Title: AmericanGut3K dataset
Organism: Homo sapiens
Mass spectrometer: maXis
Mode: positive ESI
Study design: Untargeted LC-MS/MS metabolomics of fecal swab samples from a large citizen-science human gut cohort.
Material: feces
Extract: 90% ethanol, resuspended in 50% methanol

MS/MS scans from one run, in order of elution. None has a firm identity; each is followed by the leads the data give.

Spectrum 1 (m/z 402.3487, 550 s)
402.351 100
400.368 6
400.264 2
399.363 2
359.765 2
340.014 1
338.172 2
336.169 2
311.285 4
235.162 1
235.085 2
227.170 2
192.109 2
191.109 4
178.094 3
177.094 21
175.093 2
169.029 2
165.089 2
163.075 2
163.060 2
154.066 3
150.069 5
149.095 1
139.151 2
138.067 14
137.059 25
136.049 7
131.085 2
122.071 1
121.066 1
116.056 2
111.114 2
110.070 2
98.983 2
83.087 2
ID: Mass differences fit C3H9NO2 to 311.285. Low-mass fragments fit 131.085 C10H11+, 110.070 C5H8N3+.

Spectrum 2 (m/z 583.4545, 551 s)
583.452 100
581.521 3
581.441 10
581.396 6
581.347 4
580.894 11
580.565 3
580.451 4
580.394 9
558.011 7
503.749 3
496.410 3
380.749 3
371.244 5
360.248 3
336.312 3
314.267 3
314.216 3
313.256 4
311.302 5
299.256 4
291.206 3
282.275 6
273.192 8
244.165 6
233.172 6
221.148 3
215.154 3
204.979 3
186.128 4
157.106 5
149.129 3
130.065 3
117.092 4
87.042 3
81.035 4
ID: Low-mass fragments fit 130.065 C9H8N+, 117.092 C6H13O2+. Commonly read as 130.065 (indole methylene), though other structures fit.

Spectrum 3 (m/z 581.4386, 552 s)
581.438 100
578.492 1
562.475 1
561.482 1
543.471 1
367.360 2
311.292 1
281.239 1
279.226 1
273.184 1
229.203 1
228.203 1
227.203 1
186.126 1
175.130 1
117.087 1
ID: Ion formula probably C32H62NaO7+. A better scan would help confirm this.

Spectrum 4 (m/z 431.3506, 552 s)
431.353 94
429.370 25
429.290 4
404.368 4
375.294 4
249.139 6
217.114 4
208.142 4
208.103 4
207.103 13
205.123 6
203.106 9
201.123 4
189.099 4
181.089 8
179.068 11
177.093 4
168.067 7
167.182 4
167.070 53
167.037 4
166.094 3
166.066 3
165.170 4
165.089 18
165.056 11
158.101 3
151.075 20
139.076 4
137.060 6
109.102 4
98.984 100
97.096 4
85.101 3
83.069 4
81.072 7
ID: Ion formula probably C28H47O3+. A better scan would help confirm this.

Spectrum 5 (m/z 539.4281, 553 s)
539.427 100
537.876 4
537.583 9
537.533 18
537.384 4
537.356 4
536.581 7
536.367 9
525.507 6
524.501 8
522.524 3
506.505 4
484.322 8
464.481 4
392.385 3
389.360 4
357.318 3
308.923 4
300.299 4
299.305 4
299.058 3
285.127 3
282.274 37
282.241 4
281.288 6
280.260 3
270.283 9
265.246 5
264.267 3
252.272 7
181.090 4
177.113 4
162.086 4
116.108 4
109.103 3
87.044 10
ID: Ion formula probably C30H60NaO6+. This ion alone may not settle the call.

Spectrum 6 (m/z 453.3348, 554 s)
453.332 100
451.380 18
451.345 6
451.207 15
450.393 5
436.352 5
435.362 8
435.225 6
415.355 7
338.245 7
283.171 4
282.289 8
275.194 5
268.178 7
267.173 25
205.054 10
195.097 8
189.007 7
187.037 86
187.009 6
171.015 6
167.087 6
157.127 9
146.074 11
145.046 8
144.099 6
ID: Ion formula probably C30H45O3+. A better scan would help confirm this.

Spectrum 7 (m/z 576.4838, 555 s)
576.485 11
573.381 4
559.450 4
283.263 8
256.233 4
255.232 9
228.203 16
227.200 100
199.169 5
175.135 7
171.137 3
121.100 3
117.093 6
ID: Tentatively CCCCCCCCCCCC(=O)OCCOCCOCCOCCOC(=O)CCCCCCCCCCC or a related isomer (C32H62O7, [M+NH4]+). Estimated probability 0.61.
Candidates for C32H62O7 [M+NH4]+, with the chance of each: CCCCCCCCCCCC(=O)OCCOCCOCCOCCOC(=O)CCCCCCCCCCC, p=0.61; other, p=0.39
Peak formulas, by exact mass: m/z 199.169 C12H23O2+; m/z 227.200 C14H27O2+; m/z 255.232 C16H31O2+; m/z 283.263 C18H35O2+; m/z 576.485 C32H66NO7+ (precursor)

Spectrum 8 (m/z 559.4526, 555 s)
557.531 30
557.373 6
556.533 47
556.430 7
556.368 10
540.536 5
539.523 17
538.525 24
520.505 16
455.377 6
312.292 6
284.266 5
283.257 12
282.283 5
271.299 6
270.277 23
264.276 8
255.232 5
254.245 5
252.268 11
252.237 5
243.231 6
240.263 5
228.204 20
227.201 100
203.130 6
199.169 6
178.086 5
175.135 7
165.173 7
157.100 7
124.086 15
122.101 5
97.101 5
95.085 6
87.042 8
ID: Ion formula probably C32H63O7+. A better scan would help confirm this. Some main peaks are unassigned, so the spectrum may be mixed.

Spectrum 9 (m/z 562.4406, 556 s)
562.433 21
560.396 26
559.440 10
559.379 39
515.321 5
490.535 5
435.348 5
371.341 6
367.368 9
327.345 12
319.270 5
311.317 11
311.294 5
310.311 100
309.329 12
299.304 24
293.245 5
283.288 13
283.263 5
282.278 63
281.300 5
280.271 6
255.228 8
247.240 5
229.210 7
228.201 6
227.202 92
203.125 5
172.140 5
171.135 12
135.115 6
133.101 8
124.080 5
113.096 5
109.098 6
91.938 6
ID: Ion formula probably C32H61NNaO5+. This ion alone may not settle the call.

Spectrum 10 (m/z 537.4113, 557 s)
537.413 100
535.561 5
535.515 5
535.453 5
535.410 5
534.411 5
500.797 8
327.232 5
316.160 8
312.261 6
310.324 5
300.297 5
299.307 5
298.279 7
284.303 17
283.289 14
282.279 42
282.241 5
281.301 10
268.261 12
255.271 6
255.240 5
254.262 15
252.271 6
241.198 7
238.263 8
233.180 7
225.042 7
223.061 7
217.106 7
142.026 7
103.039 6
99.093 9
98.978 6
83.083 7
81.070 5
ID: Ion formula probably C30H58NaO6+. This ion alone may not settle the call.

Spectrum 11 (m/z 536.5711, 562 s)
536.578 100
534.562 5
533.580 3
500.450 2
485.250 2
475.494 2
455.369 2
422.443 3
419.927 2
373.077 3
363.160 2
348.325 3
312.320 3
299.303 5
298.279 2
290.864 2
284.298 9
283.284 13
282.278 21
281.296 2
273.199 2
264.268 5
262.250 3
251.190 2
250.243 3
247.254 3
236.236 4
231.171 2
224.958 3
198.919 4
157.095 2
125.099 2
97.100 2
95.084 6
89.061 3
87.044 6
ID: Low-mass fragments fit 97.100 C7H13+, 87.044 C4H7O2+.

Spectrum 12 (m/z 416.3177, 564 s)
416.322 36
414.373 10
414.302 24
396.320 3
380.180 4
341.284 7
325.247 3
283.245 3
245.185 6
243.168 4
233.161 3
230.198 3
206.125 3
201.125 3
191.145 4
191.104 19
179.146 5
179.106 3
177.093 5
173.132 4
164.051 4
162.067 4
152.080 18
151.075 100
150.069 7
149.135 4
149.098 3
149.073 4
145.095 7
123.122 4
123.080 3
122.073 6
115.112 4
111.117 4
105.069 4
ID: Ion formula probably C26H42NO3+. A better scan would help confirm this. Estimated probability 0.81.
Peak formulas, by exact mass: m/z 151.075 C9H11O2+; m/z 173.132 C13H17+; m/z 341.284 C24H37O+ (loss of C2H5NO2)

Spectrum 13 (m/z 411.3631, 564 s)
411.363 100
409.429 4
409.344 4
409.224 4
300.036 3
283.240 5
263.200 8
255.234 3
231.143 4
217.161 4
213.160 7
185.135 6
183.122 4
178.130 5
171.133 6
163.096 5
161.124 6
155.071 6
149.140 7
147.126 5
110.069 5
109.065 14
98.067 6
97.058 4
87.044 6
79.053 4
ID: Ion formula probably C29H47O+. A better scan would help confirm this.

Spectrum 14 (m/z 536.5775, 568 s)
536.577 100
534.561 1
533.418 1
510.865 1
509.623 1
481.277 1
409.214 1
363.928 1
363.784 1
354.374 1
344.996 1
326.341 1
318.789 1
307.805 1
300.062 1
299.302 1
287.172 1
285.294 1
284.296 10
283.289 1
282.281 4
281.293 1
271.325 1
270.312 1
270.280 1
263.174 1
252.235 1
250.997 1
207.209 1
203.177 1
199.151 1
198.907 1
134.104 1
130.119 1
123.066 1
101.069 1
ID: Tentatively N-octadecyloctadecanamide, CCCCCCCCCCCCCCCCCCNC(=O)CCCCCCCCCCCCCCCCC or a related isomer (C36H73NO, [M+H]+). Estimated probability 0.68.
Candidates for C36H73NO [M+H]+, with the chance of each: N-octadecyloctadecanamide, CCCCCCCCCCCCCCCCCCNC(=O)CCCCCCCCCCCCCCCCC, p=0.68; other, p=0.32
Peak formulas, by exact mass: m/z 207.209 C15H27+; m/z 270.280 C17H36NO+; m/z 284.296 C18H38NO+; m/z 326.341 C21H44NO+; m/z 354.374 C23H48NO+; m/z 536.577 C36H74NO+ (precursor)

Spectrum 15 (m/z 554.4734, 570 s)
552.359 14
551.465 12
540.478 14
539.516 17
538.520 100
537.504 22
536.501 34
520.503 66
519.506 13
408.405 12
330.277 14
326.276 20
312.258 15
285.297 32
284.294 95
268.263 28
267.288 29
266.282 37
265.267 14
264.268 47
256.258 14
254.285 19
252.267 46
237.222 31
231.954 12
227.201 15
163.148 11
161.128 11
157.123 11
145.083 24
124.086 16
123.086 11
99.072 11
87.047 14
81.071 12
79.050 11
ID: Low-mass fragments fit 163.148 C12H19+, 81.071 C6H9+.
